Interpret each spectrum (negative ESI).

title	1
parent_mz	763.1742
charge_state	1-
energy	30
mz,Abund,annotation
139.0027,24,
157.0133,85,C6H5O5-
175.0242,33,C6H7O6-
207.0658,19,C11H11O4-
263.0919,29,C14H15O5-
281.0669,87,
321.0623,45,C8H17O13-
351.0735,20,C9H19O14-
363.0725,100,C10H19O14-
381.0829,78,C10H21O15-
//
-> Best ion formula, uncertain: C34H35O20-. Observed at 1.4 min.

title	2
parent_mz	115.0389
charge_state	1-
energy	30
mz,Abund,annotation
59.0127,12,C2H3O2- (loss of C3H4O)
71.0126,100,C3H3O2- (loss of C2H4O)
71.0489,12,C4H7O- (loss of CO2)
87.0076,72,C3H3O3- (loss of C2H4)
115.0387,92,precursor
//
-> Ion C5H7O3-, likely [M-H]- of C5H8O3; structure open. Observed at 1.4 min.

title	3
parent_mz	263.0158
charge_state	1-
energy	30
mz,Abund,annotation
61.9870,100,
72.9918,22,C2HO3-
99.0074,11,C4H3O3-
115.0025,3,
117.0181,21,C4H5O4-
142.9977,2,
173.0083,15,C6H5O6- (loss of CH2N2O3)
200.0197,3,
248.0331,3,
//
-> Best ion formula, uncertain: C7H7N2O9-. Observed at 1.4 min.

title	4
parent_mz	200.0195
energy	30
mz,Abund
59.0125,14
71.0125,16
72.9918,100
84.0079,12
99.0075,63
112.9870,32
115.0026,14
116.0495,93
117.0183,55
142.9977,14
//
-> Fragments with one fitting formula: 142.9977 C5H3O5-, 115.0026 C4H3O4-, 99.0075 C4H3O3-, 84.0079 C3H2NO2-, 72.9918 C2HO3-, 71.0125 C3H3O2-, 59.0125 C2H3O2-. Observed at 1.4 min.

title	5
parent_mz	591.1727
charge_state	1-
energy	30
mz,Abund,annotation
149.0235,12,C8H5O3-
164.0471,38,C9H8O3-•
179.0706,8,C10H11O3-
190.0266,29,C10H6O4-•
205.0502,87,C11H9O4-
208.0373,20,
223.0609,100,
247.0609,5,
352.0798,9,
367.1037,34,
//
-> The ion is C28H31O14-. Observed at 1.5 min.

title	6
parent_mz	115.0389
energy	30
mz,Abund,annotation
71.0126,100,C3H3O2- (loss of C2H4O)
87.0071,5,C3H3O3- (loss of C2H4)
97.9299,5,
//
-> Best ion formula, uncertain: C5H7O3-. The spectrum may be mixed. Observed at 1.5 min.

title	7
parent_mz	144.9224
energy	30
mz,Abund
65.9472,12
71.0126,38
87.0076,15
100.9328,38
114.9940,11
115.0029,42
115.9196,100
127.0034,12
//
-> Likely inorganic or metal-containing ion. Observed at 1.5 min.

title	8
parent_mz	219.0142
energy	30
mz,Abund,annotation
57.0332,40,C3H5O-
71.0125,48,C3H3O2-
83.0126,21,C4H3O2-
85.0283,28,C4H5O2-
99.0076,95,C4H3O3-
111.0075,45,C5H3O3-
129.0181,60,C5H5O4- (loss of C2H2O4)
160.0394,42,
161.0474,100,
204.0542,70,
//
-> The ion is C7H7O8-. Observed at 1.5 min.

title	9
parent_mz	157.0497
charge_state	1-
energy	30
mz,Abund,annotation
82.9531,6,
113.0597,100,C6H9O2- (loss of CO2)
157.0496,14,precursor
//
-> Best ion formula, uncertain: C7H9O4-. This ion alone may not settle the call. Observed at 1.5 min.

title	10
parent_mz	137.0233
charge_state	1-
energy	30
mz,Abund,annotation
93.0333,100,C6H5O- (loss of CO2)
137.0234,30,precursor
//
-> Ion C7H5O3-, likely [M-H]- of C7H6O3; structure open. A better scan would help confirm this. Observed at 1.5 min.
Possible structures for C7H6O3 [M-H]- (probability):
- Salicylic acid, O=C(O)c1ccccc1O: 0.23
- 4-Hydroxybenzoic acid, O=C(O)c1ccc(O)cc1: 0.12
- O=C(O)C1=CC(=CO)C=C1: 0.07
- 3-hydroxybenzoic acid, O=C(O)c1cccc(O)c1: 0.07
- none of these: 0.51

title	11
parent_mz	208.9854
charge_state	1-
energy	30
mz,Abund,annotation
84.9500,8,
85.0279,8,C4H5O2-
97.8550,7,
99.0075,9,C4H3O3-
112.9868,14,C4HO4- (loss of C2H5ClO2)
142.9977,100,C5H3O5- (loss of CH3ClO)
173.0084,9,C6H5O6- (loss of HCl)
//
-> [M+Cl]- of C6H6O6; a weak lead is Dehydroascorbic acid, O=C1OC(C(O)CO)C(=O)C1=O or something close to it. Observed at 1.5 min.
Possible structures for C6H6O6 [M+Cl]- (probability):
- Dehydroascorbic acid, O=C1OC(C(O)CO)C(=O)C1=O: 0.39
- none of these: 0.61

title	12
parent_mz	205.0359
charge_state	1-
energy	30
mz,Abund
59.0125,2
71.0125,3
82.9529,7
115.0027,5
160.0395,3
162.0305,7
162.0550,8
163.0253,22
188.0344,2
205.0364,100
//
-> Fragments with one fitting formula: 115.0027 C4H3O4-, 71.0125 C3H3O2-, 59.0125 C2H3O2-. Observed at 1.5 min.

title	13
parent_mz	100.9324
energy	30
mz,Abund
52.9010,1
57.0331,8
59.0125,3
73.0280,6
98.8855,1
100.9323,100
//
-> Unknown. Observed at 1.5 min.

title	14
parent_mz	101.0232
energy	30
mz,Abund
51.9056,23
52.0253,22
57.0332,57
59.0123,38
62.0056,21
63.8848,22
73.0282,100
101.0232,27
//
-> Precursor loses CO to 73.0282, C2H2O to 59.0123, CO2 to 57.0332. Fragments with one fitting formula: 73.0282 C3H5O2-, 59.0123 C2H3O2-, 57.0332 C3H5O-. The spectrum may be mixed. Observed at 1.5 min.

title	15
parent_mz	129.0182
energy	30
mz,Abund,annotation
67.0177,100,C4H3O- (loss of CH2O3)
85.0280,40,C4H5O2- (loss of CO2)
102.0902,22,
125.9620,24,
129.0187,28,precursor
//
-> The ion is C5H5O4-. A better scan would help confirm this. Observed at 1.6 min.

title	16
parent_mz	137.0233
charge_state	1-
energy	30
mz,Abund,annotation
93.0333,100,C6H5O- (loss of CO2)
137.0233,29,precursor
//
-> Ion C7H5O3-, likely [M-H]- of C7H6O3; structure open. A better scan would help confirm this. Observed at 1.6 min.
Possible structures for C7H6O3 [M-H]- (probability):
- Salicylic acid, O=C(O)c1ccccc1O: 0.23
- 4-Hydroxybenzoic acid, O=C(O)c1ccc(O)cc1: 0.12
- O=C(O)C1=CC(=CO)C=C1: 0.07
- 3-hydroxybenzoic acid, O=C(O)c1cccc(O)c1: 0.07
- none of these: 0.51

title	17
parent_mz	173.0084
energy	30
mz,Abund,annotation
59.0125,56,C2H3O2-
71.0125,62,C3H3O2-
89.0233,18,C3H5O3- (loss of C3O3)
97.0030,34,
99.0074,27,C4H3O3- (loss of C2H2O3)
111.0803,42,
112.9868,22,C4HO4- (loss of C2H4O2)
112.9979,100,
117.0182,71,C4H5O4- (loss of C2O2)
142.9974,20,C5H3O5- (loss of CH2O)
//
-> The ion is C6H5O6-. The spectrum may be mixed. Observed at 1.6 min.

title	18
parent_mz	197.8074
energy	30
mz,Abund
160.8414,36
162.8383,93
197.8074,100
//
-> Likely inorganic or metal-containing ion. A better scan would help confirm this. Observed at 1.6 min.

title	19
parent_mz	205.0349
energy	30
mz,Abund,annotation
59.0125,21,C2H3O2-
71.0126,26,C3H3O2-
72.9919,18,C2HO3-
75.0075,13,C2H3O3-
82.9529,100,
87.0073,10,C3H3O3-
99.0075,14,C4H3O3-
115.0025,38,C4H3O4- (loss of C3H6O3)
142.9979,11,C5H3O5- (loss of C2H6O2)
205.0357,17,precursor
//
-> Ion C7H9O7-, likely [M-H]- of C7H10O7; structure open. Observed at 1.6 min.

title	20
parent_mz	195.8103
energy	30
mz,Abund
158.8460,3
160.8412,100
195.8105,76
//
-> Likely inorganic or metal-containing ion. Observed at 1.6 min.

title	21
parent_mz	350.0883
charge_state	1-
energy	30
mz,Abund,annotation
82.9529,6,
84.9499,41,
113.9946,10,
115.0025,99,C4H3O4-
116.0493,100,C8H6N-
157.0138,8,C6H5O5-
175.0235,27,C6H7O6-
186.0553,7,C11H8NO2-
187.0131,6,
244.0616,76,
//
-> Best ion formula, uncertain: C16H16NO8-. Observed at 1.6 min.

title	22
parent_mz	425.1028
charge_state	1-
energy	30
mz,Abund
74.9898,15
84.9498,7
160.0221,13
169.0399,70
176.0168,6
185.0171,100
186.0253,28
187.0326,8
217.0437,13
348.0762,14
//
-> Ranked ion formulas (unconfirmed): C18H21N2O8S- (87% of fragment height). Observed at 1.7 min.

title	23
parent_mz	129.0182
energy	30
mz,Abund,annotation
55.0175,18,C3H3O- (loss of C2H2O3)
57.0333,21,C3H5O- (loss of C2O3)
67.0176,28,C4H3O- (loss of CH2O3)
85.0282,42,C4H5O2- (loss of CO2)
119.8692,19,
129.0184,100,precursor
//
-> The ion is C5H5O4-. A better scan would help confirm this. Observed at 1.7 min.

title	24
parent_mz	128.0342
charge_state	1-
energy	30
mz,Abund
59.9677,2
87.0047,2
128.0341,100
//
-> Best ion formula, uncertain: C5H6NO3-. A better scan would help confirm this. Observed at 1.7 min.

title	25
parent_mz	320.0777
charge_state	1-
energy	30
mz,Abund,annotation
132.0442,18,C8H6NO-
146.0604,9,C9H8NO-
158.0604,16,C10H8NO-
160.0755,10,C10H10NO-
172.0398,17,C10H6NO2-
174.0551,23,C10H8NO2-
184.0397,76,C11H6NO2-
188.0711,24,C11H10NO2-
202.0505,100,C11H8NO3-
260.0566,52,
//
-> Best ion formula, uncertain: C15H14NO7-. Observed at 1.7 min.

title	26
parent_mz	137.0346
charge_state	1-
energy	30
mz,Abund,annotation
93.0446,100,C5H5N2- (loss of CO2)
137.0345,18,precursor
//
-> Ion C6H5N2O2-, likely [M-H]- of C6H6N2O2; structure open. A better scan would help confirm this. Observed at 1.7 min.
Possible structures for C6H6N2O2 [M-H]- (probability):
- 6-aminonicotinic acid, Nc1ccc(C(=O)O)cn1: 0.10
- 2-aminonicotinic acid, Nc1ncccc1C(=O)O: 0.04
- 5-methylidene-4H-pyridazine-6-carboxylic acid, C=C1CC=NN=C1C(=O)O: 0.03
- Urocanic acid, O=C(O)C=Cc1cnc[nH]1: 0.03
- 4-aminonicotinic acid, Nc1ccncc1C(=O)O: 0.03
- none of these: 0.77

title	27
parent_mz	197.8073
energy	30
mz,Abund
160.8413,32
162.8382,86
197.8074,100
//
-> Likely inorganic or metal-containing ion. A better scan would help confirm this. Observed at 1.7 min.

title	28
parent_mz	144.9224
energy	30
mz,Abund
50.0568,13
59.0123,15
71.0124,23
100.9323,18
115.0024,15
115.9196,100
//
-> Likely inorganic or metal-containing ion. The spectrum may be mixed. Observed at 1.7 min.

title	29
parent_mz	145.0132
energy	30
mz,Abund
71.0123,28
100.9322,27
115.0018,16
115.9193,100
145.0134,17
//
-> Best ion formula, uncertain: C5H5O5-. Some main peaks are unassigned, so the spectrum may be mixed. The spectrum may be mixed. Observed at 1.7 min.

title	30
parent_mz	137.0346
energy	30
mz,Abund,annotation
93.0339,41,
93.0445,100,C5H5N2- (loss of CO2)
137.0343,12,precursor
//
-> Ion C6H5N2O2-, likely [M-H]- of C6H6N2O2; structure open. Observed at 1.8 min.
Possible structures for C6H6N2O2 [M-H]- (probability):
- 2-aminonicotinic acid, Nc1ncccc1C(=O)O: 0.14
- Urocanic acid, O=C(O)C=Cc1cnc[nH]1: 0.08
- 4-aminonicotinic acid, Nc1ccncc1C(=O)O: 0.06
- 6-aminonicotinic acid, Nc1ccc(C(=O)O)cn1: 0.05
- 3-Aminopicolinic acid, Nc1cccnc1C(=O)O: 0.05
- none of these: 0.62

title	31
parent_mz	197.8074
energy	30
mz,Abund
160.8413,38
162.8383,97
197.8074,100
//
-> Likely inorganic or metal-containing ion. A better scan would help confirm this. Observed at 1.8 min.

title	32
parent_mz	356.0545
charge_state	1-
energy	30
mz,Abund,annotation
65.0832,6,
77.9425,5,
143.8144,6,
172.0400,6,C10H6NO2-
184.0396,51,C11H6NO2-
198.8763,6,
202.0501,76,C11H8NO3-
260.0562,100,
320.0804,7,
//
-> Best ion formula, uncertain: C15H15ClNO7-. This ion alone may not settle the call. Observed at 1.8 min.

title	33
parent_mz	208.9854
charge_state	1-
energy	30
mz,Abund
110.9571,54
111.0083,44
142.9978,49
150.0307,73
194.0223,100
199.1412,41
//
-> The ion is C6H6ClO6-. A better scan would help confirm this. Some main peaks are unassigned, so the spectrum may be mixed. Observed at 1.8 min.

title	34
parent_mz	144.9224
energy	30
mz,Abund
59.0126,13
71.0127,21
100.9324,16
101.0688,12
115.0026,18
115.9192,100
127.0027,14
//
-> Likely inorganic or metal-containing ion. The spectrum may be mixed. Observed at 1.8 min.

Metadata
Organism or sample type: Arabidopsis thaliana
Mass spectrometer: Thermo Q Exactive HF hybrid Orbitrap
Run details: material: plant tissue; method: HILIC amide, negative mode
Title: Arabidopsis Nit1 knockout metabolomics
